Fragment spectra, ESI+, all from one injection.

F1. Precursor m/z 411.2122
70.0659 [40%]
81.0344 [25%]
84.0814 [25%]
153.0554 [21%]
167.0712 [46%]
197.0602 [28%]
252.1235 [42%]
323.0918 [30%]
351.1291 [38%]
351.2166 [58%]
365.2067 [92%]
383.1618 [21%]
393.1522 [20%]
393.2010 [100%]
Small ions: 167.0712 C9H11O3+, 153.0554 C8H9O3+, 84.0814 C5H10N+, 81.0344 C5H5O+, 70.0659 C4H8N+. Often a marker: 84.0814 (lysine or pipecolate immonium), 70.0659 (proline immonium); isomers are possible. tR 10.6 min.

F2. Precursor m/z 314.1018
86.0972 [4%]
115.0758 [3%]
154.0869 [4%]
164.0711 [100%] C9H10NO2+ (loss of C8H6O3)
177.0551 [36%] C10H9O3+ (loss of C7H7NO2)
190.1234 [4%]
257.0564 [3%]
268.0719 [41%]
268.1328 [4%]
269.0786 [4%]
273.1597 [3%]
286.0819 [6%]
296.0657 [24%]
314.0988 [15%]
Tentative composition C17H16NO5+. tR 10.6 min.
Possible structures for C17H15NO5 [M+H]+ (probability): Avenanthramide E, COc1cc(C=CC(=O)Nc2ccccc2C(=O)O)ccc1O 0.15; none of these 0.85

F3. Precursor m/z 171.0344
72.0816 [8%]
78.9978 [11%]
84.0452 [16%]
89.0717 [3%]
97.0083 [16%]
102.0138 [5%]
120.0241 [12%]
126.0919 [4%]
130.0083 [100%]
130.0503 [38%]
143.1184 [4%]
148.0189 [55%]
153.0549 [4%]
Small ions: 84.0452 C4H6NO+. Often a marker: 84.0452 (glutamate or glutamine fragment); isomers are possible. tR 10.7 min.

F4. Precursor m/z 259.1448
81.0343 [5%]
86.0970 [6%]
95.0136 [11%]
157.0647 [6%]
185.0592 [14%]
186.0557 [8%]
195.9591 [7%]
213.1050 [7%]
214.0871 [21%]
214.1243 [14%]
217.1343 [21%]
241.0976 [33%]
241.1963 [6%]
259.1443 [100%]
Losses from the precursor: C2H2O to 217.1343, CH3NO to 214.1243, C2H7N to 214.0871, C2H6O to 213.1050. Small ions: 95.0136 C5H3O2+, 86.0970 C5H12N+, 81.0343 C5H5O+. Often a marker: 86.0970 (leucine or isoleucine immonium); isomers are possible. tR 10.6 min.

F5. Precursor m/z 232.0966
88.0766 [10%]
140.0347 [14%] C6H6NO3+ (loss of C7H8)
152.0713 [6%] C8H10NO2+ (loss of C5H4O)
158.1183 [6%]
164.0712 [9%] C9H10NO2+ (loss of C4H4O)
176.0706 [6%] C10H10NO2+ (loss of C3H4O)
186.0921 [8%] C12H12NO+ (loss of CH2O2)
186.1113 [16%]
188.1083 [7%] C12H14NO+ (loss of CO2)
204.1026 [39%] C12H14NO2+ (loss of CO)
208.9558 [7%]
214.1077 [42%]
214.1438 [13%]
232.0976 [100%] C13H14NO3+ precursor
Tentative composition C13H14NO3+. tR 10.6 min.

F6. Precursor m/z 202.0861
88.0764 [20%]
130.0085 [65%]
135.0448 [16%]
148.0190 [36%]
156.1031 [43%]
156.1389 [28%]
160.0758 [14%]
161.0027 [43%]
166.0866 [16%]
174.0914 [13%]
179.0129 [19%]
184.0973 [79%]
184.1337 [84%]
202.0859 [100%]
Composition C12H12NO2+; not identified further. May be an in-source fragment. tR 10.6 min.

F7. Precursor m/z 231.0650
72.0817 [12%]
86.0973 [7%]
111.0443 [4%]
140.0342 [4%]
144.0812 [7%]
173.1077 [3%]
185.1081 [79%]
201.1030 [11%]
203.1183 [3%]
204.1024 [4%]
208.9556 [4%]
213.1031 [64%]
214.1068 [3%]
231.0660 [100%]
Tentative composition C13H11O4+. This ion alone may not settle the call. tR 10.7 min.

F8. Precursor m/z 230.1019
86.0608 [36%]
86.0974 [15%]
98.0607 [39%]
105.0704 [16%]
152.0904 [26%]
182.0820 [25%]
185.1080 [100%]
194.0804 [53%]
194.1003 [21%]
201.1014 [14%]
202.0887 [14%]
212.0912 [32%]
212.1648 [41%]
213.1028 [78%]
Tentative composition C10H16NO5+. This spectrum alone may not be enough to confirm it. tR 10.6 min.

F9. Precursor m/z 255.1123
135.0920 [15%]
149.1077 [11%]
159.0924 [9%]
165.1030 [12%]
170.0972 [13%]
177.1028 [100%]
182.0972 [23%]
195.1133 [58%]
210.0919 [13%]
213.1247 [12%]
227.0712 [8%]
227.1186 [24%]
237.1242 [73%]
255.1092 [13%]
Losses from the precursor: CO to 227.1186, CH3NO to 210.0919. Small ions: 170.0972 C12H12N+, 165.1030 C9H13N2O+, 159.0924 C10H11N2+, 149.1077 C9H13N2+, 135.0920 C8H11N2+. tR 10.7 min.

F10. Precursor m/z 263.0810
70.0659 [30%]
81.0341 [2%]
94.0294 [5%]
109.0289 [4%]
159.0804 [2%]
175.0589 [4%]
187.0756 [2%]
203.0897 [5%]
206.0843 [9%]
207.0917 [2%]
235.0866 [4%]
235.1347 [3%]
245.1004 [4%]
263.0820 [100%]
Losses from the precursor: CO to 235.0866. Small ions: 109.0289 C6H5O2+, 94.0294 C5H4NO+, 81.0341 C5H5O+, 70.0659 C4H8N+. Often a marker: 70.0659 (proline immonium); isomers are possible. Formula candidates: C16H11N2O2+ 0.41. tR 10.6 min.

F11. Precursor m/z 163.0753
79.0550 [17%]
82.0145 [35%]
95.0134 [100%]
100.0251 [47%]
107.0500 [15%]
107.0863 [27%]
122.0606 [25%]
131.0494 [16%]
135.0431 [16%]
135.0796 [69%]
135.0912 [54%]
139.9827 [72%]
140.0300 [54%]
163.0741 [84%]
Composition C10H11O2+; not identified further. tR 10.7 min.

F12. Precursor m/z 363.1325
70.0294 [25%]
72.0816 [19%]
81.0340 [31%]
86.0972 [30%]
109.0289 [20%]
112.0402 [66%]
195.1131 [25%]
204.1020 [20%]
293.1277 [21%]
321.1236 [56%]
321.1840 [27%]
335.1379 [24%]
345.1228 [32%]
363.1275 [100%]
Losses from the precursor: H2O to 345.1228, C2H2O to 321.1236. Small ions: 112.0402 C5H6NO2+, 109.0289 C6H5O2+, 86.0972 C5H12N+, 81.0340 C5H5O+, 72.0816 C4H10N+, 70.0294 C3H4NO+. Often a marker: 86.0972 (leucine or isoleucine immonium); isomers are possible. tR 10.7 min.

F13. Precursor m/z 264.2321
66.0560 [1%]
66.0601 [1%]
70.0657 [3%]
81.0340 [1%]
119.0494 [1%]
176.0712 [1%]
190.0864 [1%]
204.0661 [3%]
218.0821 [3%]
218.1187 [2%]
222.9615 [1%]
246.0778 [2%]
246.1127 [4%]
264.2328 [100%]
Tentative composition C17H30NO+. This spectrum alone may not be enough to confirm it. tR 10.6 min.

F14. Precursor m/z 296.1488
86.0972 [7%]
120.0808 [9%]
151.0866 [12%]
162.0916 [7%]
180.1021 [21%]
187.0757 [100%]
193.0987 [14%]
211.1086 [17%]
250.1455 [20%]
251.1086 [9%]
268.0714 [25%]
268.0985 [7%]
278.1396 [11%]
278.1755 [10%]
Losses from the precursor: H2O to 278.1396, CH2O2 to 250.1455. Formula candidates: C15H22NO5+ 0.91. If right, neutral C15H21NO5, [M+H]+. Under C15H22NO5+: assigned ions: 278.1396 C15H20NO4+, 250.1455 C14H20NO3+, 187.0757 C12H11O2+, 180.1021 C10H14NO2+, 162.0916 C10H12NO+, 120.0808 C8H10N+, 86.0972 C5H12N+. tR 10.6 min.

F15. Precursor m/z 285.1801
70.0659 [18%] C4H8N+
86.0972 [32%] C5H12N+ (loss of C9H13NO4)
98.0971 [11%] C6H12N+ (loss of C8H13NO4)
144.1024 [66%] C7H14NO2+ (loss of C7H11NO2)
155.1187 [11%] C8H15N2O+ (loss of C6H10O3)
177.1027 [9%]
183.1129 [17%] C9H15N2O2+ (loss of C5H10O2)
188.1078 [10%] C12H14NO+ (loss of C2H11NO3)
195.1130 [11%] C10H15N2O2+ (loss of C4H10O2)
211.1811 [89%] C12H23N2O+ (loss of C2H2O3)
239.1760 [100%] C13H23N2O2+ (loss of CH2O2)
253.0846 [10%]
267.1505 [21%]
268.1242 [11%]
Likely formula C14H24N2O4 ([M+H]+, ion C14H25N2O4+). tR 10.6 min.

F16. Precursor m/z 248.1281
72.0816 [27%] C4H10N+ (loss of C10H8O3)
83.0497 [10%] C5H7O+ (loss of C9H11NO2)
111.0447 [70%] C6H7O2+ (loss of C8H11NO)
116.0711 [10%] C5H10NO2+ (loss of C9H8O)
138.0918 [35%] C8H12NO+ (loss of C6H6O2)
202.0872 [100%] C12H12NO2+ (loss of C2H6O)
202.1224 [24%]
220.0978 [12%] C12H14NO3+ (loss of C2H4)
220.1342 [11%] C13H18NO2+ (loss of CO)
224.9270 [13%]
230.0816 [14%]
230.1401 [57%]
231.0652 [24%]
248.1280 [67%] C14H18NO3+ precursor
Likely formula C14H17NO3 ([M+H]+, ion C14H18NO3+). tR 10.7 min.

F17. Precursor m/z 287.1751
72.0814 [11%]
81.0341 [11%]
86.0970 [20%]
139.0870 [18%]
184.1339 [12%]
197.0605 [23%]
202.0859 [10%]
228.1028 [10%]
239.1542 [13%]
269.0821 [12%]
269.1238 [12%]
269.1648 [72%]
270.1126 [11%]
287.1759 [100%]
Tentative composition C17H23N2O2+. tR 10.7 min.

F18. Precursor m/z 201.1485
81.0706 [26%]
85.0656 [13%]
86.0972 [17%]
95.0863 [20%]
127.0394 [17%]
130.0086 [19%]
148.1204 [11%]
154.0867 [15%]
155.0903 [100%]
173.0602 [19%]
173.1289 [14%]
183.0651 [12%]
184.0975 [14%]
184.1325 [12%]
Small ions: 95.0863 C7H11+, 85.0656 C5H9O+, 81.0706 C6H9+. tR 10.6 min.

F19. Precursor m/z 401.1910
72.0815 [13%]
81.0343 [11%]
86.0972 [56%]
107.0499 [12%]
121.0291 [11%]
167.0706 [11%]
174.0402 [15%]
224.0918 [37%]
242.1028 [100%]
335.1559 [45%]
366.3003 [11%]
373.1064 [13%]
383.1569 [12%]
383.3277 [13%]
Small ions: 107.0499 C7H7O+, 86.0972 C5H12N+, 81.0343 C5H5O+, 72.0815 C4H10N+. Often a marker: 86.0972 (leucine or isoleucine immonium); isomers are possible. tR 10.6 min.

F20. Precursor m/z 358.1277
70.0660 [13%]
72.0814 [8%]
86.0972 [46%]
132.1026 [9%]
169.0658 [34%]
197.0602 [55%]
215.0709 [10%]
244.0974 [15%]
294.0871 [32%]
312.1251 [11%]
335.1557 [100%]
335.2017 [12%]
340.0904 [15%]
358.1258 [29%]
Small ions: 132.1026 C6H14NO2+, 86.0972 C5H12N+, 72.0814 C4H10N+, 70.0660 C4H8N+. Often a marker: 86.0972 (leucine or isoleucine immonium); isomers are possible. tR 10.7 min.

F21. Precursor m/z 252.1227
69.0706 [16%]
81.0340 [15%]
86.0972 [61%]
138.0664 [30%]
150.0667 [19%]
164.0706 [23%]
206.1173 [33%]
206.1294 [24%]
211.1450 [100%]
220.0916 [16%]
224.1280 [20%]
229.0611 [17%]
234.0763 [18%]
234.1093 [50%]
Losses from the precursor: CO to 224.1280, CH2O2 to 206.1173. Small ions: 86.0972 C5H12N+, 81.0340 C5H5O+, 69.0706 C5H9+. Often a marker: 86.0972 (leucine or isoleucine immonium); isomers are possible. tR 10.7 min.

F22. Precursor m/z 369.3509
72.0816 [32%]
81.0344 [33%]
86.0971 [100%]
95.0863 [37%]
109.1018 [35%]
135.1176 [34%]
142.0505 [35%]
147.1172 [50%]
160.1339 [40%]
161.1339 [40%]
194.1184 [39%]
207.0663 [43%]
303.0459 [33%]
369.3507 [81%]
Small ions: 160.1339 C8H18NO2+, 147.1172 C11H15+, 142.0505 C6H8NO3+, 135.1176 C10H15+, 109.1018 C8H13+, 95.0863 C7H11+, 86.0971 C5H12N+, 81.0344 C5H5O+, 72.0816 C4H10N+. Often a marker: 86.0971 (leucine or isoleucine immonium); isomers are possible. tR 10.7 min.

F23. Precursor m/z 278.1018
109.0289 [47%] C6H5O2+ (loss of C8H11NO3)
113.0600 [58%] C6H9O2+ (loss of C8H7NO3)
148.1123 [40%] C10H14N+ (loss of C4H2O5)
176.1069 [66%] C11H14NO+ (loss of C3H2O4)
205.1335 [57%]
218.1181 [32%]
219.1029 [33%] C13H15O3+ (loss of CHNO2)
232.0969 [55%] C13H14NO3+ (loss of CH2O2)
232.1336 [100%]
233.1290 [38%]
236.1290 [53%]
250.1444 [36%]
260.0935 [33%] C14H14NO4+ (loss of H2O)
260.1280 [50%]
Tentative composition C14H16NO5+. This ion alone may not settle the call. tR 10.6 min.

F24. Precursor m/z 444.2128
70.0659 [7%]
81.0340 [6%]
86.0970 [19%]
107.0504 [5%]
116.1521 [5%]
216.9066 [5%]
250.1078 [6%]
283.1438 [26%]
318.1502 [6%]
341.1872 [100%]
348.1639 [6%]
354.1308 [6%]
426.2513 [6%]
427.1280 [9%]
Formula candidates: C23H30N3O6+ 0.50. If right, neutral C23H29N3O6, [M+H]+. Under C23H30N3O6+: assigned ions: 341.1872 C20H25N2O3+, 318.1502 C21H20NO2+, 250.1078 C13H16NO4+, 107.0504 C7H7O+, 86.0970 C5H12N+, 81.0340 C5H5O+, 70.0659 C4H8N+. tR 10.6 min.

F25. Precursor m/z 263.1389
70.0660 [100%] C4H8N+ (loss of C10H11NO3)
94.0293 [15%] C5H4NO+ (loss of C9H15NO2)
95.0327 [7%]
109.0289 [13%] C6H5O2+ (loss of C8H14N2O)
152.0793 [7%]
159.0812 [7%] C11H11O+ (loss of C3H8N2O2)
175.0589 [9%]
203.0900 [12%]
206.0848 [24%]
207.0920 [8%]
227.0909 [6%]
235.0873 [16%]
245.1004 [12%]
263.1379 [44%] C14H19N2O3+ precursor
Likely formula C14H18N2O3 ([M+H]+, ion C14H19N2O3+). tR 10.6 min.
Possible structures for C14H18N2O3 [M+H]+ (probability): Prolylyphenylalanine, O=C(O)C(Cc1ccccc1)NC(=O)C1CCCN1 0.13; none of these 0.87

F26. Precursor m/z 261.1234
70.0660 [21%] C4H8N+ (loss of C10H9NO3)
86.0972 [54%] C5H12N+ (loss of C9H5NO3)
94.0295 [26%] C5H4NO+ (loss of C9H13NO2)
120.0813 [84%] C8H10N+ (loss of C6H7NO3)
136.0762 [24%] C8H10NO+ (loss of C6H7NO2)
151.0760 [15%] C9H11O2+ (loss of C5H6N2O)
174.0551 [22%] C10H8NO2+ (loss of C4H9NO)
188.1440 [30%]
202.0866 [25%] C12H12NO2+ (loss of C2H5NO)
216.1389 [16%]
233.1658 [25%]
243.1126 [13%]
244.0972 [22%] C14H14NO3+ (loss of NH3)
261.1243 [100%] C14H17N2O3+ precursor
Likely cyclo(tyrosyl-prolyl), O=C1NC(Cc2ccc(O)cc2)C(=O)N2CCCC12 or a close isomer (C14H16N2O3, [M+H]+). tR 10.6 min.
Possible structures for C14H16N2O3 [M+H]+ (probability): cyclo(tyrosyl-prolyl), O=C1NC(Cc2ccc(O)cc2)C(=O)N2CCCC12 0.10; none of these 0.90

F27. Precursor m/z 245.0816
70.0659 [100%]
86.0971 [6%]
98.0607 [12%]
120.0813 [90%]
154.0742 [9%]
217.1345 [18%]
Small ions: 98.0607 C5H8NO+, 86.0971 C5H12N+, 70.0659 C4H8N+. Often a marker: 70.0659 (proline immonium); isomers are possible. tR 10.6 min.

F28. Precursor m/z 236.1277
72.0816 [35%] C4H10N+ (loss of C9H8O3)
91.0548 [17%] C7H7+ (loss of C6H11NO3)
118.0870 [17%] C5H12NO2+ (loss of C8H6O)
176.1075 [13%] C11H14NO+ (loss of C2H4O2)
177.1030 [14%]
190.0868 [82%] C11H12NO2+ (loss of C2H6O)
190.1227 [23%] C12H16NO+ (loss of CH2O2)
194.0816 [14%] C10H12NO3+ (loss of C3H6)
194.1174 [15%]
195.1145 [40%]
208.0968 [14%] C11H14NO3+ (loss of C2H4)
218.0821 [32%]
218.1172 [22%]
236.1290 [100%] C13H18NO3+ precursor
Likely formula C13H17NO3 ([M+H]+, ion C13H18NO3+). tR 10.7 min.

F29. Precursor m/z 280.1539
70.0659 [37%] C4H8N+
86.0970 [39%] C5H12N+ (loss of C10H10O4)
135.0445 [62%] C8H7O2+ (loss of C7H15NO2)
149.1162 [24%]
156.1392 [74%] C9H18NO+ (loss of C6H4O3)
192.1028 [36%] C11H14NO2+ (loss of C4H8O2)
195.1129 [43%]
220.0988 [25%] C12H14NO3+ (loss of C3H8O)
220.1338 [27%] C13H18NO2+ (loss of C2H4O2)
234.1130 [50%] C13H16NO3+ (loss of C2H6O)
234.1517 [73%]
257.0971 [25%]
262.1489 [76%]
280.1557 [100%] C15H22NO4+ precursor
Tentative composition C15H22NO4+. tR 10.7 min.

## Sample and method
Source given for the study: cereal vinegar sediment (food)
Acquired on: Q Exactive HF-X
Extract: 80% methanol
Method: positive mode, HSS T3, Q Exactive HF-X
Material: cereal vinegar sediment
Title: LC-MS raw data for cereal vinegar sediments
